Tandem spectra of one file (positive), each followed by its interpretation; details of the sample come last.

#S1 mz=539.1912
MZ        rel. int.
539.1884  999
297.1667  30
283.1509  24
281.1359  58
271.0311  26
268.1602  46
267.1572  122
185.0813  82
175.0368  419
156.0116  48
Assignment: [M+Na]+ of C27H32O10; a weak lead is COc1cc(C(O)C(CO)Oc2ccc(C(O)C(CO)c3ccc(O)c(OC)c3)cc2OC)ccc1O or something close to it. Another ion of the same compound would help confirm this. (p = 0.51). RT 2.2 min.

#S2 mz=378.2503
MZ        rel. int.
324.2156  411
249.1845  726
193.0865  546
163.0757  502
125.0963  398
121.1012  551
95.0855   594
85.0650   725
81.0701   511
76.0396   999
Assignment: Ranked ion formulas (unconfirmed): C18H36NO7+ 0.37. Small ions: 95.0855 C7H11+, 81.0701 C6H9+, 76.0396 C2H6NO2+. RT 2.3 min.

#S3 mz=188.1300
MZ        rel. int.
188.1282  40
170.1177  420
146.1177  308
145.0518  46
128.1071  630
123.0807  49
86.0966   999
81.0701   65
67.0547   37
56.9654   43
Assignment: Small ions: 86.0966 C5H12N+, 81.0701 C6H9+. RT 2.4 min.

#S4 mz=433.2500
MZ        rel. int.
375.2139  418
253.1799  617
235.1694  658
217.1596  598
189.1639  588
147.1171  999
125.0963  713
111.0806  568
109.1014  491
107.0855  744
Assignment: Ranked ion formulas (unconfirmed): C25H38O4P+ 0.18. Small ions: 147.1171 C11H15+, 109.1014 C8H13+, 107.0855 C8H11+. RT 3.1 min.

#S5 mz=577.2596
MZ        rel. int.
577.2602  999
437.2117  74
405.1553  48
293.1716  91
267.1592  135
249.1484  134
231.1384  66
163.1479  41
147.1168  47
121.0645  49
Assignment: Small ions: 163.1479 C12H19+, 147.1168 C11H15+. RT 3.4 min.

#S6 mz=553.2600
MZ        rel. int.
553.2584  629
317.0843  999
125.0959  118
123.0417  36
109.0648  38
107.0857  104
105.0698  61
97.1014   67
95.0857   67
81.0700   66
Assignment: Ion C26H42NaO11+, likely [M+Na]+ of C26H42O11; structure open. (p = 0.77). RT 4.4 min.

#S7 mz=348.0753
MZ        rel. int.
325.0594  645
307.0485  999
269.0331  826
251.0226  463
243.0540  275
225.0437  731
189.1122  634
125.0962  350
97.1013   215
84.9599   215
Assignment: Reads as metal adduct ion. (p = 0.64). RT 4.4 min.

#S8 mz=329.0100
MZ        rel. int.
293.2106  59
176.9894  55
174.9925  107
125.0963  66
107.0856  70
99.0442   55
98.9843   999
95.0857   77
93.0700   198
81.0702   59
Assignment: Small ions: 107.0856 C8H11+, 95.0857 C7H11+, 93.0700 C7H9+. RT 4.7 min.

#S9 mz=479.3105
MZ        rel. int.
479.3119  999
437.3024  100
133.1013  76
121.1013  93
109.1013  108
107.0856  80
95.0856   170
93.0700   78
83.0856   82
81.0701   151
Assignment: Ranked ion formulas (unconfirmed): C26H43N2O6+ 0.21. Neutral losses: C2H2O to 437.3024. Small ions: 109.1013 C8H13+, 95.0856 C7H11+, 81.0701 C6H9+. RT 5.6 min.

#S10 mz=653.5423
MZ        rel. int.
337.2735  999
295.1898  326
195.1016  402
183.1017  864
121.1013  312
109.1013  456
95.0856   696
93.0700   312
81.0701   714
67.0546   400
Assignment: Small ions: 109.1013 C8H13+, 95.0856 C7H11+, 81.0701 C6H9+. RT 6.0 min.

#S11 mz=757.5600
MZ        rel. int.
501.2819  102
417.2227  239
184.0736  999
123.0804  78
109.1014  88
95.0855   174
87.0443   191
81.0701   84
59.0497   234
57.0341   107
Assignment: Ranked ion formulas (unconfirmed): C44H78NaO8+ 0.14. Small ions: 95.0855 C7H11+, 87.0443 C4H7O2+, 59.0497 C3H7O+. RT 6.5 min.

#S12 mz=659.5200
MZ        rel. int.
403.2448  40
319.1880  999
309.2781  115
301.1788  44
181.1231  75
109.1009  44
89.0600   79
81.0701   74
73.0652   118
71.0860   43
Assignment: Ranked ion formulas (unconfirmed): C36H71N2O8+ 0.19. Small ions: 89.0600 C4H9O2+, 81.0701 C6H9+, 73.0652 C4H9O+. RT 6.6 min.

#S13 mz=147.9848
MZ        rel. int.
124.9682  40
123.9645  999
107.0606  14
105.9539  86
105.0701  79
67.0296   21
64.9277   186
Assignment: Reads as inorganic or metal-containing ion. (p = 0.80). RT 6.9 min.

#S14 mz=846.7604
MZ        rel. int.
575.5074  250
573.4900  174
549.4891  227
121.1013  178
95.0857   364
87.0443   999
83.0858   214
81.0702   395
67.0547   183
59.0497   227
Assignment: Ion formula probably C53H100NO6+. RT 7.5 min.

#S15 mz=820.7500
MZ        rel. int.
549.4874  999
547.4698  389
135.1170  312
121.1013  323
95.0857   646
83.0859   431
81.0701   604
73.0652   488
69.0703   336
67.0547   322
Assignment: Small ions: 95.0857 C7H11+, 81.0701 C6H9+, 73.0652 C4H9O+. RT 7.6 min.

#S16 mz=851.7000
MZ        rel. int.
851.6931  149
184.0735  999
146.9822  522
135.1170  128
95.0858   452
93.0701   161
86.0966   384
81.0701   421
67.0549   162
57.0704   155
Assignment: Small ions: 95.0858 C7H11+, 86.0966 C5H12N+, 81.0701 C6H9+. RT 7.7 min.

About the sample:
Organism or sample type: Homo sapiens
Mass spectrometer: Q Exactive
Extract: ethanol-water (9:1)
Clinical group: healthy
Method: C18 positive ESI, Q Exactive
Material: nasal cavity
Title: Amerindians UrbanizationGradient
Repository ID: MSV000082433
